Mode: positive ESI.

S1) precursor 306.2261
strong (>30%): 95.0491 [C6H7O+] 153.0911 [C9H13O2+] 225.1486 [C13H21O3+ loss of C2H11NO2] 289.1183
medium (5-30%): 70.0656 84.0810 86.0967 121.0651 [C8H9O+] 207.1379 [C13H19O2+ loss of C2H13NO3] 243.1581 [C13H23O4+ loss of C2H9NO]
Which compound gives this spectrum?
Best ion formula, uncertain: C15H32NO5+. Retention 88 s.

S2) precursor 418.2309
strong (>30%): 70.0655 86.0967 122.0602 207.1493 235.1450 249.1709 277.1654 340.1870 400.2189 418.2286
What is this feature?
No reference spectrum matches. No confident formula. Losses from the precursor: H2O to 400.2189. Fragments with one fitting formula: 86.0967 C5H12N+, 70.0655 C4H8N+. Possible markers: 86.0967 (leucine or isoleucine immonium), 70.0655 (proline immonium). Retention 88 s.

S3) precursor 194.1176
strong (>30%): 105.0700 [C8H9+ loss of C3H7NO2] 135.0441 [C8H7O2+ loss of C3H9N] 139.1230 167.1181 194.1176 [C11H16NO2+ precursor]
medium (5-30%): 58.0656 [C3H8N+] 89.0598 99.0805 [C6H11O+ loss of C5H5NO] 138.0256 149.0961 [C10H13O+ loss of CH3NO]
Identity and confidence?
Best ion formula, uncertain: C11H16NO2+. Retention 88 s.

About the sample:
Sample origin: Homo sapiens
Mass spectrometer: Q Exactive
Run details: method: C18 reverse phase, positive ESI, Q Exactive; time: day 14; material: feces; extract: ethanol-water (9:1)
